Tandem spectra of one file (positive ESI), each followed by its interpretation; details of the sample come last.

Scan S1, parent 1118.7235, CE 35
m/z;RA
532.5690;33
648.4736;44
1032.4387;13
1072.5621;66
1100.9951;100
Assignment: Ion formula probably C60H96N9O11+. This ion alone may not settle the call. Much of the strong signal is not assigned to this ion. Retention time: 17.5 min.

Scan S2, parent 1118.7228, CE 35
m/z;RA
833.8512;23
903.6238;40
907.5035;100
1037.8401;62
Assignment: Tentatively Aureobasidin A, CCC(C)C1NC(=O)C2CCCN2C(=O)C(Cc2ccccc2)N(C)C(=O)C(Cc2ccccc2)NC(=O)C(C(C)C)N(C)C(=O)C(C(C)CC)OC(=O)C(C(C)(C)O)N(C)C(=O)C(CC(C)C)NC(=O)C(C(C)C)N(C)C1=O or a related isomer (C60H92N8O11, [M+NH4]+). This ion alone may not settle the call. Confidence 0.51. Retention time: 17.6 min.

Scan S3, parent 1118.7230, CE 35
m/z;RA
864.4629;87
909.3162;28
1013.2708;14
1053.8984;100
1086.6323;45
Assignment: Ion formula probably C60H96N9O11+. This ion alone may not settle the call. Much of the strong signal is not assigned to this ion. Retention time: 17.6 min.

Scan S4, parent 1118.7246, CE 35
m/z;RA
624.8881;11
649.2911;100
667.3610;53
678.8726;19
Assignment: Tentatively Aureobasidin A, CCC(C)C1NC(=O)C2CCCN2C(=O)C(Cc2ccccc2)N(C)C(=O)C(Cc2ccccc2)NC(=O)C(C(C)C)N(C)C(=O)C(C(C)CC)OC(=O)C(C(C)(C)O)N(C)C(=O)C(CC(C)C)NC(=O)C(C(C)C)N(C)C1=O or a related isomer (C60H92N8O11, [M+NH4]+). This ion alone may not settle the call. Confidence 0.50. Retention time: 17.7 min.

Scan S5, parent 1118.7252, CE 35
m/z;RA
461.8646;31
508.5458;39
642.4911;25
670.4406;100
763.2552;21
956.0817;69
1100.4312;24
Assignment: Ion formula probably C60H96N9O11+. This ion alone may not settle the call. Confidence 0.72. Retention time: 17.7 min.
Peak formulas, by exact mass: 508.5458 C34H70NO+

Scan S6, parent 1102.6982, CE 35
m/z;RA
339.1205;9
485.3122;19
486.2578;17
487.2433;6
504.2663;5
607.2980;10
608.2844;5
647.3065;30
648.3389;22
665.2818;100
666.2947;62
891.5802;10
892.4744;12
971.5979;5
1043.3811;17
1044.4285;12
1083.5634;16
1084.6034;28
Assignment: Tentatively Aureobasidin A, CCC(C)C1NC(=O)C2CCCN2C(=O)C(Cc2ccccc2)N(C)C(=O)C(Cc2ccccc2)NC(=O)C(C(C)C)N(C)C(=O)C(C(C)CC)OC(=O)C(C(C)(C)O)N(C)C(=O)C(CC(C)C)NC(=O)C(C(C)C)N(C)C1=O or a related isomer (C60H92N8O11, [M+H]+). The selected precursor is its M+1 isotope peak. Confidence 0.52. Retention time: 17.8 min.

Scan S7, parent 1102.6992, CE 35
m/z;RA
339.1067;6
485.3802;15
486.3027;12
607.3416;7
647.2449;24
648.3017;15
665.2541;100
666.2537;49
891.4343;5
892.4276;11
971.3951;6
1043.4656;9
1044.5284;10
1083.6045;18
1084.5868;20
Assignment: Tentatively Aureobasidin A, CCC(C)C1NC(=O)C2CCCN2C(=O)C(Cc2ccccc2)N(C)C(=O)C(Cc2ccccc2)NC(=O)C(C(C)C)N(C)C(=O)C(C(C)CC)OC(=O)C(C(C)(C)O)N(C)C(=O)C(CC(C)C)NC(=O)C(C(C)C)N(C)C1=O or a related isomer (C60H92N8O11, [M+H]+). The selected precursor is its M+1 isotope peak. Confidence 0.52. Retention time: 17.8 min.

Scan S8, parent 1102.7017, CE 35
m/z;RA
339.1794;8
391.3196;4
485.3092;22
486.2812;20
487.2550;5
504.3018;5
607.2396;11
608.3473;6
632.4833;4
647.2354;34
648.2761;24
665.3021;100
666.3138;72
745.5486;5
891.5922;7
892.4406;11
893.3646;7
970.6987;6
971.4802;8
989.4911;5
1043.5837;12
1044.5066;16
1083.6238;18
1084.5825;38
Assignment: Tentatively Aureobasidin A, CCC(C)C1NC(=O)C2CCCN2C(=O)C(Cc2ccccc2)N(C)C(=O)C(Cc2ccccc2)NC(=O)C(C(C)C)N(C)C(=O)C(C(C)CC)OC(=O)C(C(C)(C)O)N(C)C(=O)C(CC(C)C)NC(=O)C(C(C)C)N(C)C1=O or a related isomer (C60H92N8O11, [M+H]+). The selected precursor is its M+1 isotope peak. Confidence 0.52. Retention time: 17.9 min.

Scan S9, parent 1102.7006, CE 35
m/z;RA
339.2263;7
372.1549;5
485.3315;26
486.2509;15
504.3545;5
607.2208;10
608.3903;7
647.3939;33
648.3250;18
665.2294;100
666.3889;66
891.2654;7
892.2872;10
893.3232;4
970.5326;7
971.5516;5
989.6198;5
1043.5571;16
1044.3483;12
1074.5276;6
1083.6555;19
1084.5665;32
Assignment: Tentatively Aureobasidin A, CCC(C)C1NC(=O)C2CCCN2C(=O)C(Cc2ccccc2)N(C)C(=O)C(Cc2ccccc2)NC(=O)C(C(C)C)N(C)C(=O)C(C(C)CC)OC(=O)C(C(C)(C)O)N(C)C(=O)C(CC(C)C)NC(=O)C(C(C)C)N(C)C1=O or a related isomer (C60H92N8O11, [M+H]+). The selected precursor is its M+1 isotope peak. Confidence 0.52. Retention time: 17.9 min.

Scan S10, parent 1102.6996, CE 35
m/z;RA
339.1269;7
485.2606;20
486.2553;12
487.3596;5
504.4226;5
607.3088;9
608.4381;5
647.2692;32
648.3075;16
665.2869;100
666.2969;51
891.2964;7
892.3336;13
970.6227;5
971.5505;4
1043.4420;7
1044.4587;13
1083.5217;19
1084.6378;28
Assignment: Tentatively Aureobasidin A, CCC(C)C1NC(=O)C2CCCN2C(=O)C(Cc2ccccc2)N(C)C(=O)C(Cc2ccccc2)NC(=O)C(C(C)C)N(C)C(=O)C(C(C)CC)OC(=O)C(C(C)(C)O)N(C)C(=O)C(CC(C)C)NC(=O)C(C(C)C)N(C)C1=O or a related isomer (C60H92N8O11, [M+H]+). The selected precursor is its M+1 isotope peak. Confidence 0.50. Retention time: 17.9 min.

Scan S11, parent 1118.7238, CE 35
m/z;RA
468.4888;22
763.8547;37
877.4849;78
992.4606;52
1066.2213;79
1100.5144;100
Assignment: Ion formula probably C60H96N9O11+. This ion alone may not settle the call. Much of the strong signal is not assigned to this ion. Retention time: 18.0 min.

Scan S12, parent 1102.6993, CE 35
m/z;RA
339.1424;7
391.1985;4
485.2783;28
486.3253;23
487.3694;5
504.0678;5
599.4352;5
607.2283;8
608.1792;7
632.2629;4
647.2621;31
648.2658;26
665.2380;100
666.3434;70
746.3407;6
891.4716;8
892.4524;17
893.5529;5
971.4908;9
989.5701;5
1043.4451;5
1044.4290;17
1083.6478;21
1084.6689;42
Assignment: Tentatively Aureobasidin A, CCC(C)C1NC(=O)C2CCCN2C(=O)C(Cc2ccccc2)N(C)C(=O)C(Cc2ccccc2)NC(=O)C(C(C)C)N(C)C(=O)C(C(C)CC)OC(=O)C(C(C)(C)O)N(C)C(=O)C(CC(C)C)NC(=O)C(C(C)C)N(C)C1=O or a related isomer (C60H92N8O11, [M+H]+). The selected precursor is its M+1 isotope peak. Confidence 0.50. Retention time: 18.0 min.

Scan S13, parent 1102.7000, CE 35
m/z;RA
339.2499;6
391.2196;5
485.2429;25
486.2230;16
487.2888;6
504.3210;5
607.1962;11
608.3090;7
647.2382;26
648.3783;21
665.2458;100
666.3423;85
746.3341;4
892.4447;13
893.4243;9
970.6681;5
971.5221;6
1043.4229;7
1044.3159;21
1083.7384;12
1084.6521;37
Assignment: Tentatively Aureobasidin A, CCC(C)C1NC(=O)C2CCCN2C(=O)C(Cc2ccccc2)N(C)C(=O)C(Cc2ccccc2)NC(=O)C(C(C)C)N(C)C(=O)C(C(C)CC)OC(=O)C(C(C)(C)O)N(C)C(=O)C(CC(C)C)NC(=O)C(C(C)C)N(C)C1=O or a related isomer (C60H92N8O11, [M+H]+). The selected precursor is its M+1 isotope peak. Confidence 0.52. Retention time: 18.0 min.

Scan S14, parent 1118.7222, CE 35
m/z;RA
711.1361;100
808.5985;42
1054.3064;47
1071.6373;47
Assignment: Ion formula probably C60H96N9O11+. This ion alone may not settle the call. Much of the strong signal is not assigned to this ion. Retention time: 18.0 min.

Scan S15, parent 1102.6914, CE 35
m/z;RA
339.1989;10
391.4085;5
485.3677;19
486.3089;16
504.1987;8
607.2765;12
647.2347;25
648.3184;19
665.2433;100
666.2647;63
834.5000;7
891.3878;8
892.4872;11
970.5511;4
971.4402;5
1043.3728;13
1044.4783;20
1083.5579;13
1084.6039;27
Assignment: Tentatively Aureobasidin A, CCC(C)C1NC(=O)C2CCCN2C(=O)C(Cc2ccccc2)N(C)C(=O)C(Cc2ccccc2)NC(=O)C(C(C)C)N(C)C(=O)C(C(C)CC)OC(=O)C(C(C)(C)O)N(C)C(=O)C(CC(C)C)NC(=O)C(C(C)C)N(C)C1=O or a related isomer (C60H92N8O11, [M+H]+). The selected precursor is its M+1 isotope peak. Confidence 0.52. Retention time: 18.0 min.

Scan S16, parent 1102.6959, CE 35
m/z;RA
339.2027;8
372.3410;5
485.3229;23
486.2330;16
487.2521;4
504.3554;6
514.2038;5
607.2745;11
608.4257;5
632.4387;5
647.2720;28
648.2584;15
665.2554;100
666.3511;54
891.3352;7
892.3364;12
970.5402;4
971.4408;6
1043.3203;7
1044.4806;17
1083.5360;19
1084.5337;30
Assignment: Tentatively Aureobasidin A, CCC(C)C1NC(=O)C2CCCN2C(=O)C(Cc2ccccc2)N(C)C(=O)C(Cc2ccccc2)NC(=O)C(C(C)C)N(C)C(=O)C(C(C)CC)OC(=O)C(C(C)(C)O)N(C)C(=O)C(CC(C)C)NC(=O)C(C(C)C)N(C)C1=O or a related isomer (C60H92N8O11, [M+H]+). The selected precursor is its M+1 isotope peak. Confidence 0.52. Retention time: 18.1 min.

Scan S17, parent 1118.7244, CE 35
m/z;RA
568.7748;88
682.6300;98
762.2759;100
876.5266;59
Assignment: Ion formula probably C60H96N9O11+. This ion alone may not settle the call. Much of the strong signal is not assigned to this ion. Retention time: 18.1 min.

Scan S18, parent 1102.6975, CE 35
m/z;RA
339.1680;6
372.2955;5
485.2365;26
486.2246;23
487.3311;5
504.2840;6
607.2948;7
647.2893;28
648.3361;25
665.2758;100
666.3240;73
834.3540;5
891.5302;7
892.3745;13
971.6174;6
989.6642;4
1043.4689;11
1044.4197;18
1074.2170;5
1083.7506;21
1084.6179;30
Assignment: Tentatively Aureobasidin A, CCC(C)C1NC(=O)C2CCCN2C(=O)C(Cc2ccccc2)N(C)C(=O)C(Cc2ccccc2)NC(=O)C(C(C)C)N(C)C(=O)C(C(C)CC)OC(=O)C(C(C)(C)O)N(C)C(=O)C(CC(C)C)NC(=O)C(C(C)C)N(C)C1=O or a related isomer (C60H92N8O11, [M+H]+). The selected precursor is its M+1 isotope peak. Confidence 0.52. Retention time: 18.1 min.

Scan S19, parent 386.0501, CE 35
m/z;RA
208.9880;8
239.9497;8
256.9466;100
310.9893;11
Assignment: Likely inorganic or metal-containing ion. Confidence 0.65. Retention time: 18.2 min.

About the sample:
Source given for the study: Brassica oleracea var. capitata
Acquired on: LTQ-FT (Thermo Fisher Scientific)
Run details: organism: Brassica oleracea var. capitata; tissue: leaf; cultivar: Kanroku
Project: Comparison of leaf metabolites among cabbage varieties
